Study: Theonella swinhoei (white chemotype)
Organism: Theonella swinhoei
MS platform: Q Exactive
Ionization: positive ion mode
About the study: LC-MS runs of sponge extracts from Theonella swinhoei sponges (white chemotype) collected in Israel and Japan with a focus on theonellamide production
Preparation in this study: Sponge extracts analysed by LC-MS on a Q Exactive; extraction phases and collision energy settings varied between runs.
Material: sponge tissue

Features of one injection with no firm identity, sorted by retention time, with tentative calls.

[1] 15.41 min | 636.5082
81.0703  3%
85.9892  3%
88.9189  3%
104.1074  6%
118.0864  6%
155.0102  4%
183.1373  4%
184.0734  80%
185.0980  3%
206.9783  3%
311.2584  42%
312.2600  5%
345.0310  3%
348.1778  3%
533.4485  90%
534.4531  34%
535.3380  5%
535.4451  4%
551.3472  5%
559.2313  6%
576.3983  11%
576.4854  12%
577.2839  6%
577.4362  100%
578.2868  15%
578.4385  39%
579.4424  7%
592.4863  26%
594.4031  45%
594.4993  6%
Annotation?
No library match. Formula: undetermined. Neutral losses: C3H9N to 577.4362. Small ions: 118.0864 C5H12NO2+, 104.1074 C5H14NO+.

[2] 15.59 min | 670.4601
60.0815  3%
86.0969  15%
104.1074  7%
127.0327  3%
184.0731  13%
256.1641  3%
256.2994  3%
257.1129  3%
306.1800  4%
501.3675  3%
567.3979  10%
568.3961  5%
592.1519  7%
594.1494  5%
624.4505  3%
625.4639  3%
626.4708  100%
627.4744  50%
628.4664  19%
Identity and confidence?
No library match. Formula: undetermined. Small ions: 104.1074 C5H14NO+, 86.0969 C5H12N+.

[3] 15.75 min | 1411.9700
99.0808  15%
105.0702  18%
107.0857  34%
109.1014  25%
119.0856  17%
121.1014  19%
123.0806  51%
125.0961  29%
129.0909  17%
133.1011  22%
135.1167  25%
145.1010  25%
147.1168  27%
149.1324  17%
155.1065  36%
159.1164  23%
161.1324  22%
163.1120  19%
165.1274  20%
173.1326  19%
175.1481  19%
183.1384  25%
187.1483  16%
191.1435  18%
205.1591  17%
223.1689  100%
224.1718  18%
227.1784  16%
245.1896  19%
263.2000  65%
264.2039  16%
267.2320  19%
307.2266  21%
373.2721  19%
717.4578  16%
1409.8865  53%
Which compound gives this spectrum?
Tentative composition C80H135N2O18+.
Annotated peaks: 99.0808: C6H11O+; 105.0702: C8H9+; 107.0857: C8H11+; 109.1014: C8H13+; 119.0856: C9H11+; 121.1014: C9H13+; 123.0806: C8H11O+; 125.0961: C8H13O+; 129.0909: C7H13O2+; 133.1011: C10H13+; 135.1167: C10H15+; 145.1010: C11H13+; 147.1168: C11H15+; 149.1324: C11H17+; 155.1065: C9H15O2+; 161.1324: C12H17+; 163.1120: C11H15O+; 165.1274: C11H17O+; 173.1326: C13H17+; 175.1481: C13H19+; 183.1384: C11H19O2+; 187.1483: C14H19+; 191.1435: C13H19O+; 205.1591: C14H21O+; 267.2320: C17H31O2+; 307.2266: C19H31O3+; 373.2721: C19H37N2O5+

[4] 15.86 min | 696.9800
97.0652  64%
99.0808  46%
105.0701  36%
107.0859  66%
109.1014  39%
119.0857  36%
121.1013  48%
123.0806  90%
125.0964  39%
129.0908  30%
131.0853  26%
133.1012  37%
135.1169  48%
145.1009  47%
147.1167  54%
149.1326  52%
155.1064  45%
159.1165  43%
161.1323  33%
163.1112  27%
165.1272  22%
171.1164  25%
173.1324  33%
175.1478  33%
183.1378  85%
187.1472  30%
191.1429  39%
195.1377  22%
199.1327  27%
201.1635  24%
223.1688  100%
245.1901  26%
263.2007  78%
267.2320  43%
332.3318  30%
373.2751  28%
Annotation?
Tentative composition C28H19BrNaO15+.

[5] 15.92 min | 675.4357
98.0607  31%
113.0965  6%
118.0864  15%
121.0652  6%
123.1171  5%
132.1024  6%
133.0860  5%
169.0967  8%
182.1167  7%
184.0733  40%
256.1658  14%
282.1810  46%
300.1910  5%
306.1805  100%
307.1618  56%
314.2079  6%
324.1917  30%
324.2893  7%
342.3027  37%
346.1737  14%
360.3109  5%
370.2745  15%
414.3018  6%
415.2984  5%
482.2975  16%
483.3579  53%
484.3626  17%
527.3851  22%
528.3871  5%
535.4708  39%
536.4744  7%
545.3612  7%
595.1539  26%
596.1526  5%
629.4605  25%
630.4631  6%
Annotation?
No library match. Formula: undetermined. Small ions: 132.1024 C6H14NO2+, 123.1171 C9H15+, 121.0652 C8H9O+, 118.0864 C5H12NO2+, 113.0965 C7H13O+, 98.0607 C5H8NO+.

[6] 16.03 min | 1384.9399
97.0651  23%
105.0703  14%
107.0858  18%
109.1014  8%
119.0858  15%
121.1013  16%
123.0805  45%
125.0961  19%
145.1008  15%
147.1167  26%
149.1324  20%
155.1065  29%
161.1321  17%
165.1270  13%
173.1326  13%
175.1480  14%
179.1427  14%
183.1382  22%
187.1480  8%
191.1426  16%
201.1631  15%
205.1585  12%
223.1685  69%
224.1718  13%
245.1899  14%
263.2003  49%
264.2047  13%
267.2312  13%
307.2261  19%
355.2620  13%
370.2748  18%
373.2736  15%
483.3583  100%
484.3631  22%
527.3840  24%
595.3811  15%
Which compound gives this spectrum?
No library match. Formula: undetermined. Small ions: 173.1326 C13H17+, 149.1324 C11H17+, 147.1167 C11H15+, 121.1013 C9H13+, 119.0858 C9H11+, 109.1014 C8H13+, 107.0858 C8H11+, 105.0703 C8H9+, 97.0651 C6H9O+.

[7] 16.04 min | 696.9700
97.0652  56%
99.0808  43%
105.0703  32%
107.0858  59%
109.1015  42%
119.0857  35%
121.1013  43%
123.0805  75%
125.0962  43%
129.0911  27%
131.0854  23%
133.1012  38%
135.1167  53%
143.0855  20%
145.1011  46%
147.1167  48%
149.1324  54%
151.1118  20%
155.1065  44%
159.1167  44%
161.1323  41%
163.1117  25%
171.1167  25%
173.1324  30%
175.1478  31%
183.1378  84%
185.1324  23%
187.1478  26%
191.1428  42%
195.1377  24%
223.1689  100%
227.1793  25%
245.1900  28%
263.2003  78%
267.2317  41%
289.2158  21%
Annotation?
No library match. Formula: undetermined. Small ions: 171.1167 C13H15+, 159.1167 C12H15+, 149.1324 C11H17+, 147.1167 C11H15+, 145.1011 C11H13+, 143.0855 C11H11+, 135.1167 C10H15+, 133.1012 C10H13+, 131.0854 C10H11+, 121.1013 C9H13+, 119.0857 C9H11+, 109.1015 C8H13+, 107.0858 C8H11+, 105.0703 C8H9+, 99.0808 C6H11O+, 97.0652 C6H9O+.

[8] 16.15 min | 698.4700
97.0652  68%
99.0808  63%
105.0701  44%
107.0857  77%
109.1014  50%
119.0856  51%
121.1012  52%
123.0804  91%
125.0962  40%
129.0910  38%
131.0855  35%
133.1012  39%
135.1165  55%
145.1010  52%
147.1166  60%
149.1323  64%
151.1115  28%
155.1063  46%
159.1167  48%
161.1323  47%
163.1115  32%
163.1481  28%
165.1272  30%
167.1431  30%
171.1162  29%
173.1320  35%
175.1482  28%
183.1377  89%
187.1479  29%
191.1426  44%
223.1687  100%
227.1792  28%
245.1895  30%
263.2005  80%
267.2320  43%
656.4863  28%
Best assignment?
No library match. Formula: undetermined. Small ions: 163.1481 C12H19+, 133.1012 C10H13+, 131.0855 C10H11+, 121.1012 C9H13+, 119.0856 C9H11+, 109.1014 C8H13+, 107.0857 C8H11+, 105.0701 C8H9+, 99.0808 C6H11O+, 97.0652 C6H9O+.
